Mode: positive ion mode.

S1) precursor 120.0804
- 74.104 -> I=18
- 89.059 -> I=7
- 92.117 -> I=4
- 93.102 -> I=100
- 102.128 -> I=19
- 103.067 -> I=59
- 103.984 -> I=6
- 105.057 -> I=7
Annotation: Tentative composition C8H10N+. This scan alone may not settle the call. Much of the strong signal is not assigned to this ion. It comes off at 7.8 min.

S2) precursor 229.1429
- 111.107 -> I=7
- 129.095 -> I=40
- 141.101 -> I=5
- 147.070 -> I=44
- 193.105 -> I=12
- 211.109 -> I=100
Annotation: The ion is C12H21O4+. This scan alone may not settle the call. Much of the strong signal is not assigned to this ion. It comes off at 7.8 min.

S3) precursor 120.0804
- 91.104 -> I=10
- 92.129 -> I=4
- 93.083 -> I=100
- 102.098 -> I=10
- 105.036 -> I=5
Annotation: Tentative composition C8H10N+. This scan alone may not settle the call. Much of the strong signal is not assigned to this ion. It comes off at 7.8 min.

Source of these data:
Species: Homo sapiens
Instrument: LTQ Orbitrap Velos (Thermo Scientific)
Material: maternal plasma
Dataset: MetaboLights MTBLS146 - GNPS Pregnancy-Induced Metabolic Phenotype Variations in Maternal Plasma
Keywords: Homo sapiens
Accession: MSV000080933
